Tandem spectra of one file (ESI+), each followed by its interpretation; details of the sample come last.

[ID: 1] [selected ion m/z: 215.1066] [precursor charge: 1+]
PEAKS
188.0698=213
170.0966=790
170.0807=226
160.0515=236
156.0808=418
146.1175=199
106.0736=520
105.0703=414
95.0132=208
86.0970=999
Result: Fragments with one fitting formula: 170.0966 C12H12N+, 156.0808 C11H10N+, 105.0703 C8H9+, 95.0132 C5H3O2+, 86.0970 C5H12N+. Elutes at 649 s.

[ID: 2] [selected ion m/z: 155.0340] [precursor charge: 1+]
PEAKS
127.0392=320 <C6H7O3+ loss of CO>
109.1015=795
109.0288=328 <C6H5O2+ loss of CH2O2>
99.0445=343 <C5H7O2+ loss of C2O2>
95.0860=296
95.0496=245
81.0705=385
81.0341=840 <C5H5O+ loss of C2H2O3>
72.9378=225
71.0499=999 <C4H7O+ loss of C3O3>
Result: Ion C7H7O4+, likely [M+H]+ of C7H6O4; structure open. Elutes at 634 s.

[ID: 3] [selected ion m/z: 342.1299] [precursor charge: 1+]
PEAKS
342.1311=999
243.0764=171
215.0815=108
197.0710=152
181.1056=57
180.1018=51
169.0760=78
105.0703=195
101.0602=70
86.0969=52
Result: Fragments with one fitting formula: 105.0703 C8H9+, 101.0602 C5H9O2+, 86.0969 C5H12N+. Commonly read as 86.0969 (leucine or isoleucine immonium), though other structures fit. Candidate ion formulas, none certain: C14H20N3O7+ 0.38. Elutes at 635 s.

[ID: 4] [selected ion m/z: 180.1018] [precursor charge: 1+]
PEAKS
167.0729=61
165.0697=103
164.0164=82
140.0706=85 <C7H10NO2+ loss of C3H4>
136.1121=658 <C9H14N+ loss of CO2>
136.0759=79 <C8H10NO+ loss of C2H4O>
126.0551=124 <C6H8NO2+ loss of C4H6>
98.0605=63 <C5H8NO+ loss of C5H6O>
94.0656=192 <C6H8N+ loss of C4H6O2>
80.0501=999 <C5H6N+>
Result: Ion formula probably C10H14NO2+. Elutes at 644 s.

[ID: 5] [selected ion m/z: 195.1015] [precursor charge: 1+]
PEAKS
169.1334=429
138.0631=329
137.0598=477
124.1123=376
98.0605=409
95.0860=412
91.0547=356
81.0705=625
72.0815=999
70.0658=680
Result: Fragments with one fitting formula: 95.0860 C7H11+, 91.0547 C7H7+, 81.0705 C6H9+. Commonly read as 91.0547 (benzyl or tropylium), though other structures fit. Elutes at 639 s.

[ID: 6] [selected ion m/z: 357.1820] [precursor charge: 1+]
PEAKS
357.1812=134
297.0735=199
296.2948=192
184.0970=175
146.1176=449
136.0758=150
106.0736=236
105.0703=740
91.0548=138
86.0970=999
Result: Fragments with one fitting formula: 146.1176 C7H16NO2+, 136.0758 C8H10NO+, 105.0703 C8H9+, 91.0548 C7H7+, 86.0970 C5H12N+. Commonly read as 86.0970 (leucine or isoleucine immonium), though other structures fit. Candidate ion formulas, none certain: C20H25N2O4+ 0.12. Elutes at 637 s.

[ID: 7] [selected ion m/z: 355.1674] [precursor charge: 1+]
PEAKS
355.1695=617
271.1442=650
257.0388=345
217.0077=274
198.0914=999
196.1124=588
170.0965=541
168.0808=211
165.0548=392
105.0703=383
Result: Fragments with one fitting formula: 170.0965 C12H12N+, 105.0703 C8H9+. Elutes at 645 s.

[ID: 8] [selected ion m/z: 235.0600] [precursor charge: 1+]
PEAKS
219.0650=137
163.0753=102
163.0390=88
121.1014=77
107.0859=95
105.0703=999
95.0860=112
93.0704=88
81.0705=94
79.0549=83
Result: Candidate ion formulas, none certain: C12H11O5+ 0.69; C10H13F2O2S+ 0.31. If right, neutral C12H10O5, [M+H]+. Under C12H11O5+: fragments: 163.0753 C10H11O2+, 163.0390 C9H7O3+, 105.0703 C8H9+, 79.0549 C6H7+. Elutes at 647 s.

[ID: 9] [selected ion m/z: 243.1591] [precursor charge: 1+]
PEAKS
229.1434=896 <C12H21O4+ loss of CH2>
175.1117=205 <C12H15O+ loss of CH8O3>
165.1274=350 <C11H17O+ loss of C2H6O3>
157.1012=206 <C12H13+ loss of CH10O4>
147.1168=999 <C11H15+ loss of C2H8O4>
123.1170=169 <C9H15+>
119.0857=269 <C9H11+>
105.0702=316 <C8H9+>
91.0547=213 <C7H7+>
81.0705=299 <C6H9+>
Result: Tentatively the lipid FA 12:2;O2 methyl ester (C13H22O4, [M+H]+). Elutes at 646 s.

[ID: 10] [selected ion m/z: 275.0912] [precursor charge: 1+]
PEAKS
177.0546=999 <C10H9O3+ loss of C5H6O2>
145.1011=582 <C11H13+>
137.0597=594 <C8H9O2+>
107.0859=549 <C8H11+>
105.0702=616 <C8H9+>
93.0703=982 <C7H9+>
91.0547=546 <C7H7+>
81.0704=706 <C6H9+>
79.0548=613 <C6H7+>
72.0814=602
Result: Ion formula probably C15H15O5+. Elutes at 639 s.

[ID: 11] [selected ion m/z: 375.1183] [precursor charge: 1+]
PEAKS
375.1141=188
329.1131=999 <C17H17N2O5+ loss of CH2O2>
299.1025=343 <C16H15N2O4+ loss of C2H4O3>
291.1104=140 <C15H17NO5+•>
175.0868=207 <C10H11N2O+>
158.0600=239 <C10H8NO+>
146.0602=142 <C9H8NO+>
130.0653=244 <C9H8N+>
127.0391=241 <C6H7O3+>
105.0703=410 <C8H9+>
Result: Ion formula probably C18H19N2O7+. Elutes at 635 s.

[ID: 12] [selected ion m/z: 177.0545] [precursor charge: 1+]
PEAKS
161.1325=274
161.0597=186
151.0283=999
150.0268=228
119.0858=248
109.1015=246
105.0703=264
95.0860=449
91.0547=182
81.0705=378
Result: Ion formula probably C10H9O3+. Some main peaks are unassigned, so the spectrum may be mixed. Elutes at 652 s.

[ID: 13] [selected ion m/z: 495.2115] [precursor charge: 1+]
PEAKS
495.2122=435 <C27H31N2O7+ precursor>
477.2016=194
367.1652=353 <C21H23N2O4+>
354.1699=314 <C21H24NO4+>
264.1024=200 <C17H14NO2+>
182.0814=519 <C9H12NO3+>
160.0757=317 <C10H10NO+>
111.0444=999 <C6H7O2+>
105.0703=242 <C8H9+>
83.0498=376 <C5H7O+>
Result: Ion formula probably C27H31N2O7+. This scan alone may not settle the call. Elutes at 641 s.

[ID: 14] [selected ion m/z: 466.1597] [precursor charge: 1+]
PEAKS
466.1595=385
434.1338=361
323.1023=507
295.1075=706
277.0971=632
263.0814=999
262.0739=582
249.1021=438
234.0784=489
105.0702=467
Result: Losses from the precursor: CH4O to 434.1338, C8H13NO5 to 263.0814. Fragments with one fitting formula: 105.0702 C8H9+. Elutes at 641 s.

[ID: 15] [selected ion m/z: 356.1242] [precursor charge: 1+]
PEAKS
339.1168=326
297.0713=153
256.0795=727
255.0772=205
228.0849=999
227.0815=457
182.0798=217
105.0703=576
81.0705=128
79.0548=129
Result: Losses from the precursor: C5H7NO3 to 227.0815. Fragments with one fitting formula: 105.0703 C8H9+, 81.0705 C6H9+, 79.0548 C6H7+. Candidate ion formulas, none certain: C16H20F2N3O2S+ 0.27. Elutes at 650 s.

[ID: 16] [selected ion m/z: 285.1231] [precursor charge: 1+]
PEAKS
191.0703=304 <C11H11O3+ loss of C5H6N2>
167.0704=190 <C9H11O3+>
151.0754=213 <C9H11O2+>
145.1012=202 <C11H13+>
139.0390=999 <C7H7O3+>
131.0856=975 <C10H11+>
119.0857=305 <C9H11+>
107.0859=247 <C8H11+>
91.0547=600 <C7H7+>
83.0497=905 <C5H7O+>
Result: Ion formula probably C16H17N2O3+. Another ion of the same compound would help confirm this. Elutes at 642 s.

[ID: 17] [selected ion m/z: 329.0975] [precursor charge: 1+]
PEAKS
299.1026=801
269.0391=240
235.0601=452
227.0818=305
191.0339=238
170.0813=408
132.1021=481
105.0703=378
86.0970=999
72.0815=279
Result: Fragments with one fitting formula: 170.0813 C8H12NO3+, 132.1021 C6H14NO2+, 105.0703 C8H9+, 86.0970 C5H12N+. Commonly read as 86.0970 (leucine or isoleucine immonium), though other structures fit. Elutes at 640 s.

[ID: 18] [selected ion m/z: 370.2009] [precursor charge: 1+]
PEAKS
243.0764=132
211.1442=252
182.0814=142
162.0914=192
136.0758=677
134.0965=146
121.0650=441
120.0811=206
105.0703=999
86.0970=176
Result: Candidate ion formulas, none certain: C22H28NO4+ 0.67. Under C22H28NO4+: peaks explained: 182.0814 C9H12NO3+, 162.0914 C10H12NO+, 136.0758 C8H10NO+, 134.0965 C9H12N+, 121.0650 C8H9O+, 120.0811 C8H10N+, 105.0703 C8H9+, 86.0970 C5H12N+. Elutes at 651 s.

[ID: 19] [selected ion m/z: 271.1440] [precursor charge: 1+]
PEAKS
271.1440=999 <C16H19N2O2+ precursor>
243.1213=167
225.1023=69 <C14H13N2O+ loss of C2H6O>
211.0947=109
183.0999=283
182.0965=74 <C13H12N+ loss of C3H7NO2>
166.0733=85 <C8H10N2O2+•>
158.0965=67 <C11H12N+>
130.0652=85 <C9H8N+>
105.0702=95 <C8H9+>
Result: Ion C16H19N2O2+, likely [M+H]+ of C16H18N2O2; structure open. This scan alone may not settle the call. Elutes at 652 s.

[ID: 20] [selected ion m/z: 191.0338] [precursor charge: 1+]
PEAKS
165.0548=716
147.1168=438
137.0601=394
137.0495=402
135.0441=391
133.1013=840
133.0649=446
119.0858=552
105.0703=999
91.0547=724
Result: Fragments with one fitting formula: 91.0547 C7H7+. Commonly read as 91.0547 (benzyl or tropylium), though other structures fit. Elutes at 637 s.

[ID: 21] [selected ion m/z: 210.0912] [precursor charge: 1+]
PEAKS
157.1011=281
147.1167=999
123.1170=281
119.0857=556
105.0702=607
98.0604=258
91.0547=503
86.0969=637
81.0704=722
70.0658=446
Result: Ion formula probably C14H12NO+. Another ion of the same compound would help confirm this. Elutes at 648 s.

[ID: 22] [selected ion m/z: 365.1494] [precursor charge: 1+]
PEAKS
365.1495=999 <C21H21N2O4+ precursor>
347.1389=387 <C21H19N2O3+ loss of H2O>
323.1388=160
277.1333=34 <C18H17N2O+ loss of C3H4O3>
253.1334=36 <C16H17N2O+>
236.1068=46 <C16H14NO+>
210.0915=175 <C14H12NO+>
196.0757=59 <C13H10NO+>
182.0965=130 <C13H12N+>
168.0808=36 <C12H10N+>
Result: Ion C21H21N2O4+, likely [M+H]+ of C21H20N2O4; structure open. Elutes at 650 s.

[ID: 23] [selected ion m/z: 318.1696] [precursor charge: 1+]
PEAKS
318.1707=169 <C18H24NO4+ precursor>
282.3160=155
258.1488=999 <C16H20NO2+ loss of C2H4O2>
202.0865=311 <C12H12NO2+>
130.0501=165 <C5H8NO3+>
120.0811=94 <C8H10N+>
105.0703=832 <C8H9+>
103.0546=222 <C8H7+>
86.0972=122 <C5H12N+>
81.0340=96 <C5H5O+>
Result: Ion formula probably C18H24NO4+. Elutes at 652 s.

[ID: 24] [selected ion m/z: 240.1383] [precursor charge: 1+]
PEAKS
214.0866=290
182.0972=999 <C13H12N+ loss of C3H6O>
164.0166=345
146.1175=379
130.0502=359
95.0860=270 <C7H11+>
86.0970=898 <C5H12N+>
84.0450=309 <C4H6NO+>
81.0341=283 <C5H5O+>
71.0863=361 <C5H11+>
Result: Ion formula probably C16H18NO+. Elutes at 640 s.

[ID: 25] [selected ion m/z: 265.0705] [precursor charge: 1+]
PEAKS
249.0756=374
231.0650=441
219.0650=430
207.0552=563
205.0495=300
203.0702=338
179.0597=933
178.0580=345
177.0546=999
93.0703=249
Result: Losses from the precursor: CH2O2 to 219.0650, C2H4O2 to 205.0495. Fragments with one fitting formula: 93.0703 C7H9+. Elutes at 636 s.

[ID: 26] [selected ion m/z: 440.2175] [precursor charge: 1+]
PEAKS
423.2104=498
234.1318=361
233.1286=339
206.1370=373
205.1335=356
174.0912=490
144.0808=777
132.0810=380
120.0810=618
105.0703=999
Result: Fragments with one fitting formula: 144.0808 C10H10N+, 132.0810 C9H10N+, 120.0810 C8H10N+, 105.0703 C8H9+. Commonly read as 120.0810 (phenylalanine immonium), though other structures fit. Elutes at 638 s.

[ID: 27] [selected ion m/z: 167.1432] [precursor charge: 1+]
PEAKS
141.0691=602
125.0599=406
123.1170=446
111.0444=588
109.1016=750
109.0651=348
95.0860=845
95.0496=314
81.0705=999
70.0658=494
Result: Fragments with one fitting formula: 123.1170 C9H15+, 109.1016 C8H13+, 109.0651 C7H9O+, 95.0860 C7H11+, 95.0496 C6H7O+, 81.0705 C6H9+. Elutes at 643 s.

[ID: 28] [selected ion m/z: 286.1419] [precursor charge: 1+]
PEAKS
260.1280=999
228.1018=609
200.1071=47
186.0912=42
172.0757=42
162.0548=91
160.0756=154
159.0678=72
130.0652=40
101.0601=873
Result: Ion formula probably C15H21NNaO3+. Another ion of the same compound would help confirm this. Elutes at 634 s.

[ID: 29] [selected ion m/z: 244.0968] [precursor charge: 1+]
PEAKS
218.0809=415 <C12H12NO3+ loss of C2H2>
186.0913=629 <C12H12NO+ loss of C2H2O2>
168.0807=284 <C12H10N+ loss of C2H4O3>
162.0633=739
144.0807=999 <C10H10N+>
130.0502=283 <C5H8NO3+>
121.0844=515
120.0811=646 <C8H10N+>
105.0703=285 <C8H9+>
70.0658=432 <C4H8N+>
Result: Ion formula probably C14H14NO3+. Another ion of the same compound would help confirm this. Elutes at 639 s.

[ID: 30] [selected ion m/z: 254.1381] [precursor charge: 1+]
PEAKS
236.1071=105
194.1174=140 <C11H16NO2+ loss of C2H4O2>
160.0757=405 <C10H10NO+ loss of C3H10O3>
148.1119=66 <C10H14N+>
138.0549=155 <C7H8NO2+>
132.0808=169 <C9H10N+>
132.0445=90 <C8H6NO+>
110.0603=79 <C6H8NO+>
95.0496=999 <C6H7O+>
82.0657=69 <C5H8N+>
Result: Ion C13H20NO4+, likely [M+H]+ of C13H19NO4; structure open. This scan alone may not settle the call. Elutes at 636 s.

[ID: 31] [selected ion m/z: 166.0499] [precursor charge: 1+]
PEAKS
166.0497=296 <C8H8NO3+ precursor>
138.0550=365 <C7H8NO2+ loss of CO>
121.0525=76
120.0810=999
110.0604=380 <C6H8NO+ loss of C2O2>
108.0448=249 <C6H6NO+ loss of C2H2O2>
103.0546=89
96.0448=71 <C5H6NO+ loss of C3H2O2>
82.0657=276 <C5H8N+ loss of C3O3>
80.0501=64 <C5H6N+ loss of C3H2O3>
Result: Ion formula C8H8NO3+; adduct and structure open. Elutes at 635 s.

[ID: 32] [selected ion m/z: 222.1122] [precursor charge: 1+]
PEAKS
206.0811=305 <C11H12NO3+ loss of CH4>
196.1333=999
178.1223=305 <C11H16NO+ loss of CO2>
178.0862=417 <C10H12NO2+ loss of C2H4O>
150.1278=757 <C10H16N+ loss of C2O3>
136.1121=168 <C9H14N+ loss of C3H2O3>
134.0965=161 <C9H12N+ loss of C3H4O3>
132.0809=971 <C9H10N+ loss of C3H6O3>
122.0603=216 <C7H8NO+>
94.0656=802 <C6H8N+>
Result: Ion formula probably C12H16NO3+. Elutes at 647 s.

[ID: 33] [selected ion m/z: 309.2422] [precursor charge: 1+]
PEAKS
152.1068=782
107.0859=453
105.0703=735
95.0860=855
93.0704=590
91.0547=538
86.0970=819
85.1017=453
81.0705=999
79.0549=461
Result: Fragments with one fitting formula: 107.0859 C8H11+, 105.0703 C8H9+, 95.0860 C7H11+, 93.0704 C7H9+, 91.0547 C7H7+, 86.0970 C5H12N+, 85.1017 C6H13+, 81.0705 C6H9+, 79.0549 C6H7+. Commonly read as 91.0547 (benzyl or tropylium), 86.0970 (leucine or isoleucine immonium), though other structures fit. Elutes at 649 s.

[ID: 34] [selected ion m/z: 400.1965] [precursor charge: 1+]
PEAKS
240.0948=254
210.0843=999
209.0810=781 <C11H13O4+>
151.0755=210 <C9H11O2+>
146.0685=223
145.0649=229 <C10H9O+>
134.0684=356
133.0650=477 <C9H9O+>
105.0703=258 <C8H9+>
86.0970=227 <C5H12N+>
Result: Ion formula probably C19H30NO8+. Another ion of the same compound would help confirm this. Elutes at 633 s.

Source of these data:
Species named by the depositors: Streptomyces
Acquired on: Q Exactive
Sample: extract: methanol; genotype: wild type
Project: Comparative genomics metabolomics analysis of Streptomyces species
